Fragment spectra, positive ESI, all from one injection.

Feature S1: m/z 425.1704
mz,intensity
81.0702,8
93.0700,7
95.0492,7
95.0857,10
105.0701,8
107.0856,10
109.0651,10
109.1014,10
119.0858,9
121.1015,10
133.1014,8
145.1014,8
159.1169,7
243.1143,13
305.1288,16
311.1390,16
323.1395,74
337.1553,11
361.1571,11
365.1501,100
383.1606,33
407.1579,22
C23H25N2O6+; most likely C23H24N2O6 as [M+H]+. No structure assigned. Observed at 470 s.
Peaks: m/z 81.0702 C6H9+; m/z 93.0700 C7H9+; m/z 95.0492 C6H7O+; m/z 95.0857 C7H11+; m/z 105.0701 C8H9+; m/z 107.0856 C8H11+; m/z 109.0651 C7H9O+; m/z 109.1014 C8H13+; m/z 119.0858 C9H11+; m/z 121.1015 C9H13+; m/z 133.1014 C10H13+; m/z 145.1014 C11H13+; m/z 159.1169 C12H15+; m/z 305.1288 C19H17N2O2+ (loss of C4H8O4); m/z 311.1390 C18H19N2O3+ (loss of C5H6O3); m/z 323.1395 C19H19N2O3+ (loss of C4H6O3); m/z 337.1553 C20H21N2O3+ (loss of C3H4O3); m/z 365.1501 C21H21N2O4+ (loss of C2H4O2); m/z 383.1606 C21H23N2O5+ (loss of C2H2O)

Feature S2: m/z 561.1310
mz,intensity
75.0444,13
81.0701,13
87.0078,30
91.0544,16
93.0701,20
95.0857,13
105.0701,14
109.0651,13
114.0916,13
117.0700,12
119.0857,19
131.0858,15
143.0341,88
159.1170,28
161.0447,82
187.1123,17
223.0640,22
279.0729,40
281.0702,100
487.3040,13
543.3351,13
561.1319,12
The ion at 281.0702 would be the monomer if this is a proton-bound dimer. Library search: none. Candidate ion formulas, none certain: C20H25N4O15+ 0.18. Small ions: 161.0447 C6H9O5+, 159.1170 C12H15+, 143.0341 C6H7O4+, 131.0858 C10H11+, 119.0857 C9H11+, 117.0700 C9H9+, 114.0916 C6H12NO+, 109.0651 C7H9O+, 105.0701 C8H9+, 95.0857 C7H11+, 93.0701 C7H9+, 91.0544 C7H7+, 87.0078 C3H3O3+, 81.0701 C6H9+, 75.0444 C3H7O2+. Observed at 476 s.

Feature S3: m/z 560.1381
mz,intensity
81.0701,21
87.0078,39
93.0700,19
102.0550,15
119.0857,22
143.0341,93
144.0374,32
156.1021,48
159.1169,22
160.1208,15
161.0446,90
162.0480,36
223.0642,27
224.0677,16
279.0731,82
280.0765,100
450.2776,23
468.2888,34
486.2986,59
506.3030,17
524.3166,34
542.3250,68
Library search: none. Formula: undetermined. Small ions: 161.0446 C6H9O5+, 159.1169 C12H15+, 156.1021 C8H14NO2+, 143.0341 C6H7O4+, 119.0857 C9H11+, 102.0550 C4H8NO2+, 93.0700 C7H9+, 87.0078 C3H3O3+, 81.0701 C6H9+. Observed at 476 s.

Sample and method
Source given for the study: environmental samples
Instrument: Q Exactive
Study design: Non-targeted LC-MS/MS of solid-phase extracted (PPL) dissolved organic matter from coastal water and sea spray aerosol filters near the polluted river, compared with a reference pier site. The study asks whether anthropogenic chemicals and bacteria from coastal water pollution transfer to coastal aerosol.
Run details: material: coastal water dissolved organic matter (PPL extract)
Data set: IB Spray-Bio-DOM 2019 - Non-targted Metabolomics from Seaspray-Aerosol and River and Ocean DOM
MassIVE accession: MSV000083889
